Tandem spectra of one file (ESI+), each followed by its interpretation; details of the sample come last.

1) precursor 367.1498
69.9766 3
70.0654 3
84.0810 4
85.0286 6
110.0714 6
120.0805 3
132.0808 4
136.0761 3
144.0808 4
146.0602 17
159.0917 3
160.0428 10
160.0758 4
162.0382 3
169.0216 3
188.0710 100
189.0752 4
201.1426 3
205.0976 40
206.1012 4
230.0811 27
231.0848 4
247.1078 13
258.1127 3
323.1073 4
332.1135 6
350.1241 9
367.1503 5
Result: [M+H]+ of C17H22N2O7; a weak lead is 1-beta-D-Glucopyranosyl-L-tryptophan, NC(Cc1cn(C2OC(CO)C(O)C(O)C2O)c2ccccc12)C(=O)O or something close to it. (p = 0.59). tR 0.6 min.
Candidates for C17H22N2O7 [M+H]+, with the chance of each: Tryptophan 2-C-mannoside, NC(Cc1c(C2OC(CO)C(O)C(O)C2O)[nH]c2ccccc12)C(=O)O (29%) | 1-beta-D-Glucopyranosyl-L-tryptophan, NC(Cc1cn(C2OC(CO)C(O)C(O)C2O)c2ccccc12)C(=O)O (9%) | NC(Cc1c[nH]c2ccccc12)C(=O)OC1C(O)OC(CO)C(O)C1O (4%) | not listed (58%)
Annotated peaks: 84.0810: C5H10N+ | 85.0286: C4H5O2+ | 146.0602: C9H8NO+ | 160.0758: C10H10NO+ | 188.0710: C11H10NO2+ loss of C6H13NO5 | 205.0976: C11H13N2O2+ loss of C6H10O5 | 230.0811: C13H12NO3+ loss of C4H11NO4 | 247.1078: C13H15N2O3+ loss of C4H8O4 | 332.1135: C17H18NO6+ loss of H2O + NH3 | 350.1241: C17H20NO7+ loss of NH3 | 367.1503: C17H23N2O7+ precursor

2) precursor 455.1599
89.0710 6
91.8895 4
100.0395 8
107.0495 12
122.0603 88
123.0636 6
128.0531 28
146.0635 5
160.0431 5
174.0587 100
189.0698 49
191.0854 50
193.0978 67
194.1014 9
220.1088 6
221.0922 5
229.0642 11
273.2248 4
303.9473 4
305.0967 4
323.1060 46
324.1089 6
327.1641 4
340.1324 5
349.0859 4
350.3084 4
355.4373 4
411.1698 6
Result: C19H27N4O7S+; most likely C19H26N4O7S as [M+H]+. No structure assigned. (p = 0.80). tR 0.6 min.
Candidates for C19H26N4O7S [M+H]+, with the chance of each: CC(N)C(=O)NC(C(=O)NC(C(=O)O)C1NC(C(=O)O)C(C)(C)S1)c1ccc(O)cc1 (in silico) (10%) | not listed (90%)
Annotated peaks: 89.0710: C3H9N2O+ | 100.0395: C4H6NO2+ | 107.0495: C7H7O+ | 122.0603: C7H8NO+ | 128.0531: C6H10NS+ | 146.0635: C6H12NOS+ | 160.0431: C6H10NO2S+ | 174.0587: C7H12NO2S+ | 193.0978: C10H13N2O2+ | 220.1088: C11H14N3O2+ | 221.0922: C11H13N2O3+ | 229.0642: C9H13N2O3S+ | 305.0967: C15H17N2O3S+ loss of C4H10N2O4 | 323.1060: C15H19N2O4S+ loss of C4H8N2O3 | 340.1324: C15H22N3O4S+ loss of C4H5NO3 | 349.0859: C16H17N2O5S+ loss of C3H10N2O2 | 411.1698: C18H27N4O5S+ loss of CO2

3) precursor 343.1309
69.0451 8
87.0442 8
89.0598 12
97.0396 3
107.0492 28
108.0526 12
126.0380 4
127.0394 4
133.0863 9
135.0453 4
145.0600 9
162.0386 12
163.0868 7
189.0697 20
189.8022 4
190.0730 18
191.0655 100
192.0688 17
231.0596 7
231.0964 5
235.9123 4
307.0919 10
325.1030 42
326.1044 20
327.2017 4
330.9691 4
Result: Small ions: 133.0863 C6H13O3+, 107.0492 C7H7O+, 89.0598 C4H9O2+, 87.0442 C4H7O2+, 69.0451 C3H5N2+. tR 0.8 min.

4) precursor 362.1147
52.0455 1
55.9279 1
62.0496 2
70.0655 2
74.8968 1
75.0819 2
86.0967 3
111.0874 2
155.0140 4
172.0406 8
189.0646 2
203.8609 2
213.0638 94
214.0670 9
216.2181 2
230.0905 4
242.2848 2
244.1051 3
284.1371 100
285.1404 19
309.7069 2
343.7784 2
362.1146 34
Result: Tentatively CC1(C)SC(CNC(=O)C(N)c2ccc(O)cc2)NC1C(=O)O (C15H21N3O4S, [M+Na]+). (p = 0.55). tR 0.8 min.
Candidates for C15H21N3O4S [M+Na]+, with the chance of each: CC1(C)SC(CNC(=O)C(N)c2ccc(O)cc2)NC1C(=O)O (55%) | not listed (45%)
Annotated peaks: 172.0406: C5H11NNaO2S+ loss of C10H10N2O2 | 213.0638: C10H10N2NaO2+ loss of C5H11NO2S | 230.0905: C10H13N3NaO2+ loss of C5H8O2S | 284.1371: C14H19N3NaO2+ loss of CH2O2S | 362.1146: C15H21N3NaO4S+ precursor

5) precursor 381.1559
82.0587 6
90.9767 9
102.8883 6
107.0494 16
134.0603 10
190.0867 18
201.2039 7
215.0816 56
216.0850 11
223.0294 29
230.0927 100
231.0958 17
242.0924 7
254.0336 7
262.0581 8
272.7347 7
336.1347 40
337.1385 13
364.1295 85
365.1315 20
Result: C20H21N4O4+; most likely C20H20N4O4 as [M+H]+. No structure assigned. (p = 0.83). tR 1.4 min.
Annotated peaks: 107.0494: C7H7O+ | 134.0603: C8H8NO+ | 190.0867: C11H12NO2+ loss of C9H9N3O2 | 215.0816: C12H11N2O2+ loss of C8H10N2O2 | 230.0927: C12H12N3O2+ loss of C8H9NO2 | 242.0924: C13H12N3O2+ loss of C7H9NO2 | 336.1347: C19H18N3O3+ loss of CH3NO | 364.1295: C20H18N3O4+ loss of NH3

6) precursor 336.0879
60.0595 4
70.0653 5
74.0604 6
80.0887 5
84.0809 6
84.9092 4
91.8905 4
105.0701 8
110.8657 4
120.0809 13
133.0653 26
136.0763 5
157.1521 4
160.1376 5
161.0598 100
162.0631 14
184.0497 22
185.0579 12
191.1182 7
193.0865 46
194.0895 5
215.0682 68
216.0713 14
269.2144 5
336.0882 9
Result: Best ion formula, uncertain: C14H19NNaO5S+. (p = 0.65). tR 2.3 min.
Annotated peaks: 70.0653: C4H8N+ | 74.0604: C3H8NO+ | 84.0809: C5H10N+ | 105.0701: C8H9+ | 120.0809: C8H10N+ | 133.0653: C9H9O+ | 136.0763: C8H10NO+ | 161.0598: C10H9O2+ loss of C4H10NNaO3S | 184.0497: C10H9NaO2+• | 185.0579: C10H10NaO2+ loss of C4H9NO3S | 193.0865: C11H13O3+ loss of C3H6NNaO2S | 215.0682: C11H12NaO3+ loss of C3H7NO2S | 336.0882: C14H19NNaO5S+ precursor

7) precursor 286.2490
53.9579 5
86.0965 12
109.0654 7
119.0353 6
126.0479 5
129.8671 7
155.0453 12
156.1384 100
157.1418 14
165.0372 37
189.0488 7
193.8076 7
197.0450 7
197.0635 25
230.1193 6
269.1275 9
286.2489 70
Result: The ion is C15H32N3O2+. This scan alone may not settle the call. (p = 0.97). tR 2.4 min.
Annotated peaks: 86.0965: C5H12N+ | 109.0654: C7H9O+ loss of C8H23N3O | 156.1384: C9H18NO+ loss of C6H14N2O | 286.2489: C15H32N3O2+ precursor

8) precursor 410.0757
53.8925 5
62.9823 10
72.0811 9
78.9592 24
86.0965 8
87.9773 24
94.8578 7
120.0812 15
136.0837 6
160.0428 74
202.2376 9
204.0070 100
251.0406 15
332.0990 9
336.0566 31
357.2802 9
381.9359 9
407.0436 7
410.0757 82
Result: Small ions: 120.0812 C8H10N+, 86.0965 C5H12N+, 72.0811 C4H10N+. Candidate ion formulas, none certain: C18H21ClN3O2S2+ (56% of fragment height). tR 2.4 min.

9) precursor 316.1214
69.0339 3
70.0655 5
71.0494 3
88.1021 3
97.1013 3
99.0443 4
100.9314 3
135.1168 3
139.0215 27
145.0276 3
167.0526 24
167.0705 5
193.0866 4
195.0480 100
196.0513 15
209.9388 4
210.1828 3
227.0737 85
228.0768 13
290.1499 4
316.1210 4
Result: Candidate ion formulas, none certain: C14H22NO5S+ (71% of fragment height). If right, neutral C14H21NO5S, [M+H]+. Assuming C14H22NO5S+: assigned ions: 227.0737 C11H15O3S+, 195.0480 C10H11O2S+, 167.0705 C9H11O3+, 167.0526 C9H11OS+, 139.0215 C7H7OS+, 99.0443 C5H7O2+, 70.0655 C4H8N+. tR 2.4 min.

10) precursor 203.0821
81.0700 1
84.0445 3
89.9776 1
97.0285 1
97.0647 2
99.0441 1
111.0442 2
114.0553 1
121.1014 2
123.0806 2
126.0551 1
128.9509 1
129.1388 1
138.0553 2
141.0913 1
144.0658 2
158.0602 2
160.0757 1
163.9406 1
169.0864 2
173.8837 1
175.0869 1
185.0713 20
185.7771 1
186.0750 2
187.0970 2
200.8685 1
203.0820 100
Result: Best ion formula, uncertain: C11H11N2O2+. (p = 0.73). tR 2.4 min.
Candidates for C11H10N2O2 [M+H]+, with the chance of each: Vasicinone, O=c1c2ccccc2nc2n1CCC2O (26%) | not listed (74%)
Annotated peaks: 84.0445: C4H6NO+ loss of C7H5NO | 97.0285: C5H5O2+ loss of C6H6N2 | 99.0441: C5H7O2+ loss of C6H4N2 | 111.0442: C6H7O2+ loss of C5H4N2 | 114.0553: C5H8NO2+ loss of C6H3N | 126.0551: C6H8NO2+ loss of C5H3N | 138.0553: C7H8NO2+ loss of C4H3N | 158.0602: C10H8NO+ loss of CH3NO | 160.0757: C10H10NO+ loss of HNCO | 175.0869: C10H11N2O+ loss of CO | 185.0713: C11H9N2O+ loss of H2O | 203.0820: C11H11N2O2+ precursor

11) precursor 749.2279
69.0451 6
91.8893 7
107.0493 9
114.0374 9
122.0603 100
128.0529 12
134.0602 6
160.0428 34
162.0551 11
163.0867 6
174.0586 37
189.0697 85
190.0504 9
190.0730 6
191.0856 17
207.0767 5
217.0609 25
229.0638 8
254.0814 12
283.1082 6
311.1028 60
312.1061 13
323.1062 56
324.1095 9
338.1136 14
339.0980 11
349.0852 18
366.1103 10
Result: C32H41N6O11S2+; most likely C32H40N6O11S2 as [M+H]+. No structure assigned. (p = 0.86). tR 2.6 min.
Candidates for C32H40N6O11S2 [M+H]+, with the chance of each: CC1(C)SC(C(NC(=O)C(NC(=O)C(NC(=O)C(N)c2ccc(O)cc2)C2NC(C(=O)O)C(C)(C)S2)c2ccc(O)cc2)C(=O)O)NC1C(=O)O (35%) | CC1(C)SC(CNC(=O)C(NC(=O)C(NC(=O)C(NC(=O)O)c2ccc(O)cc2)C2NC(C(=O)O)C(C)(C)S2)c2ccc(O)cc2)NC1C(=O)O (in silico) (6%) | CC1(C)SC(CN(C(=O)O)C(=O)C(NC(=O)C(NC(=O)C(N)c2ccc(O)cc2)C2NC(C(=O)O)C(C)(C)S2)c2ccc(O)cc2)NC1C(=O)O (in silico) (3%) | not listed (56%)
Annotated peaks: 69.0451: C3H5N2+ | 107.0493: C7H7O+ | 114.0374: C5H8NS+ | 122.0603: C7H8NO+ | 128.0529: C6H10NS+ | 134.0602: C8H8NO+ | 160.0428: C6H10NO2S+ | 162.0551: C9H8NO2+ | 163.0867: C9H11N2O+ | 174.0586: C7H12NO2S+ | 190.0504: C10H8NO3+ | 207.0767: C10H11N2O3+ | 323.1062: C15H19N2O4S+ | 366.1103: C20H20N3S2+

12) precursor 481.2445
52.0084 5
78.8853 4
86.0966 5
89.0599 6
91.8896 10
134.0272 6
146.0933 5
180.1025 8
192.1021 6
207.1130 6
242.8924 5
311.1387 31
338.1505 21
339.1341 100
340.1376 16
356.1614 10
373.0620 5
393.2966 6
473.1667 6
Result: Small ions: 89.0599 C4H9O2+, 86.0966 C5H12N+. tR 2.9 min.

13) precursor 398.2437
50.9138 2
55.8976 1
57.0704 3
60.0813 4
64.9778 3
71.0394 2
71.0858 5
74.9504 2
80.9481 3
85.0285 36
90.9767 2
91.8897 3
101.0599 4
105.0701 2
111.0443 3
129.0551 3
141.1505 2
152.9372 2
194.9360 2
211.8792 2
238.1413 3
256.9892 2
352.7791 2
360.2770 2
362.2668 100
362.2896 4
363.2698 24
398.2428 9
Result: Neutral losses: HCl to 362.2668. Small ions: 85.0285 C4H5O2+, 71.0858 C5H11+. tR 5.1 min.

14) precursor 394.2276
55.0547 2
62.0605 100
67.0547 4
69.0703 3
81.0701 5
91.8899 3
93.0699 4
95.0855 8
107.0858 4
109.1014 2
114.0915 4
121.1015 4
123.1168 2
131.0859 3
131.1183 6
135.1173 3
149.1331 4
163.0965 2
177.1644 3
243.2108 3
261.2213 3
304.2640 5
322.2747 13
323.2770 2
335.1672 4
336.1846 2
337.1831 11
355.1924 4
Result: Small ions: 131.1183 C6H15N2O+, 95.0855 C7H11+, 81.0701 C6H9+, 62.0605 C2H8NO+. Candidate ion formulas, none certain: C19H32N5O2S+ (81% of fragment height). tR 5.9 min.

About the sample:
Organism or sample type: Homo sapiens
Instrument: Q Exactive
Preparation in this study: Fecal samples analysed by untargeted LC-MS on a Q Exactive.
Material: feces
Clinical group: inflammatory bowel disease
Project: IBD Stool Samples Metabolomics
Keywords: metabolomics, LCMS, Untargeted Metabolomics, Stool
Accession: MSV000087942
